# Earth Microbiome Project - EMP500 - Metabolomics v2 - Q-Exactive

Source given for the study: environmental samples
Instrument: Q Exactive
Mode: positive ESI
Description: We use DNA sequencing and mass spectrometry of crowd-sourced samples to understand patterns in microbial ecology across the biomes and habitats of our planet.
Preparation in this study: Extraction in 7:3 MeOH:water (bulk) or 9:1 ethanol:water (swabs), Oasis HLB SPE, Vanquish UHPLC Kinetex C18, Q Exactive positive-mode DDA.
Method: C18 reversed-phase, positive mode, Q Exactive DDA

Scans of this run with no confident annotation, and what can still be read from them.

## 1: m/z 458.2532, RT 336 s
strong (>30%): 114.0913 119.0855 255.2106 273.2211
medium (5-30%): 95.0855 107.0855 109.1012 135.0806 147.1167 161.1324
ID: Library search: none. Candidate ion formulas, none certain: C26H36NO6+ 0.80. If C26H36NO6+: fragments: 273.2211 C19H29O+, 255.2106 C19H27+, 161.1324 C12H17+, 147.1167 C11H15+, 135.0806 C9H11O+, 119.0855 C9H11+, 114.0913 C6H12NO+, 109.1012 C8H13+, 107.0855 C8H11+, 95.0855 C7H11+.

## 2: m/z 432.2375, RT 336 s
strong (>30%): 119.0855 [C9H11+] 135.0804 [C9H11O+]
medium (5-30%): 95.0855 [C7H11+] 107.0855 [C8H11+] 109.1010 [C8H13+] 121.1011 135.1170 147.1166 [C11H15+] 396.2965 414.3101
ID: Tentative composition C24H34NO6+. Estimated probability 0.59.

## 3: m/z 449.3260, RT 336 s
strong (>30%): 95.0856 [C7H11+] 107.0854 [C8H11+] 121.1011 133.1010 [C10H13+] 135.1167 147.1168 [C11H15+] 177.1277 [C12H17O+] 181.1220 [C11H17O2+] 195.1377 [C12H19O2+] 406.2047
ID: Tentative composition C27H45O5+. Estimated probability 0.83.

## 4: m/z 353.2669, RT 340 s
strong (>30%): 67.0545 [C5H7+] 81.0700 [C6H9+] 93.0698 [C7H9+] 95.0854 [C7H11+] 109.1012 [C8H13+] 121.1011 135.1166 149.1323 [C11H17+] 165.1276 [C11H17O+ (loss of C10H20O3)] 261.2211 [C18H29O+ (loss of C3H8O3)]
ID: A weak lead: MG 18:3, C21H36O4, [M+H]+. Estimated probability 0.57.

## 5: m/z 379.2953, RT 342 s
strong (>30%): 81.0700 [C6H9+] 93.0699 [C7H9+] 95.0854 [C7H11+] 109.1012 [C8H13+] 119.0813 [C4H11N2O2+] 155.0102 348.2529 [C21H34NO3+ (loss of CH5N)] 362.2692 [C22H36NO3+ (loss of NH3)] 379.2960 [C22H39N2O3+ precursor]
medium (5-30%): 67.0545 [C5H7+]
ID: Ion C22H39N2O3+, likely [M+H]+ of C22H38N2O3; structure open. Likely class: Carboxylic acids and derivatives. Estimated probability 0.92.

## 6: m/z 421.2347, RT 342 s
strong (>30%): 57.0703 [C4H9+] 71.0858 [C5H11+] 95.0855 [C7H11+] 98.9840 109.1011 [C8H13+] 136.9997 155.0103 285.2423 421.2339 [C25H34NaO4+ precursor]
medium (5-30%): 81.0699 [C6H9+]
ID: Tentative composition C25H34NaO4+. This ion alone may not settle the call. Estimated probability 0.77.

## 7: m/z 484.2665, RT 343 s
strong (>30%): 88.0393 [C3H6NO2+] 299.2578 [C18H35O3+ (loss of C3H8NO6P)]
medium (5-30%): 57.0703 [C4H9+] 60.0448 [C2H6NO+] 71.0858 [C5H11+] 95.0855 [C7H11+] 106.0498 [C3H8NO3+] 155.0102 [C3H8O5P+] 312.2533 [C18H34NO3+ (loss of C3H9O6P)] 379.2242 [C18H36O6P+ (loss of C3H7NO3)]
ID: A weak lead: LPS 15:0, C21H42NO9P, [M+H]+. Estimated probability 0.60.

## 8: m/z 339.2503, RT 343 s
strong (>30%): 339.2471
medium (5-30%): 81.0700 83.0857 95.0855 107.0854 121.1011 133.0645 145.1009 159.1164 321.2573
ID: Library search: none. No formula scored well. Small ions: 107.0854 C8H11+, 95.0855 C7H11+, 83.0857 C6H11+, 81.0700 C6H9+.

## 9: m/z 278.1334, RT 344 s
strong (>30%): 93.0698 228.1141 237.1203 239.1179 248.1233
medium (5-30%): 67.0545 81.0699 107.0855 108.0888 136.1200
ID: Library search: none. No formula scored well. Mass differences fit CH2O to 248.1233. Small ions: 107.0855 C8H11+, 93.0698 C7H9+, 81.0699 C6H9+, 67.0545 C5H7+.

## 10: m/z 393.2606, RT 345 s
strong (>30%): 393.2620 [C21H38NaO5+ precursor]
medium (5-30%): 69.0702 [C5H9+] 81.0700 [C6H9+] 85.0283 [C4H5O2+] 95.0853 [C7H11+] 109.1010 [C8H13+] 121.1011 135.1169 171.1172 [C13H15+] 357.2787
ID: Tentative composition C21H38NaO5+. This ion alone may not settle the call. Estimated probability 0.51.

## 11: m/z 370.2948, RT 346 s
strong (>30%): 85.0285 [C4H5O2+] 370.2949 [C21H40NO4+ precursor]
medium (5-30%): 60.0812 [C3H10N+] 311.2212 [C18H31O4+ (loss of C3H9N)]
weak (<5%): 109.1011 121.1012 135.1163 144.1020 191.1794 209.1897
ID: Ion C21H40NO4+, likely [M]+ of C21H40NO4; structure open. Estimated probability 0.89.

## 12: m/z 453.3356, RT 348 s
strong (>30%): 95.0855 [C7H11+] 121.1011 133.1010 [C10H13+] 147.1166 [C11H15+] 157.0859 [C8H13O3+] 159.1166 [C12H15+] 187.1480 [C14H19+] 189.1636 [C14H21+] 201.1637 [C15H21+] 453.3368 [C30H45O3+ precursor]
ID: Ion formula C30H45O3+; adduct and structure open. A better scan would help confirm this. Estimated probability 0.95.

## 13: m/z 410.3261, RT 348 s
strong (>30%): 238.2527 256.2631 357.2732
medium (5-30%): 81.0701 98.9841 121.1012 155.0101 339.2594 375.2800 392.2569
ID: Tentative composition C24H44NO4+.

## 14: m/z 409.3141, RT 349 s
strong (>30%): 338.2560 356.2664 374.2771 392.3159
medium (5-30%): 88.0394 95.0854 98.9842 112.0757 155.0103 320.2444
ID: Ion formula C24H42NO4+; adduct and structure open. What was isolated is the M+1 isotope of that ion.

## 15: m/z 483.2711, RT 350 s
strong (>30%): 98.9841 [H4O4P+] 155.0103 [C3H8O5P+]
medium (5-30%): 184.0731 [C9H12O4+•] 329.2683 [C19H37O4+ (loss of C3H7O5P)]
weak (<5%): 57.0340 [C3H5O+] 81.0699 83.0856 229.0473 299.2578 465.2615
ID: Ion C22H44O9P+, likely [M+H]+ of C22H43O9P; structure open. A better scan would help confirm this. Estimated probability 0.87.
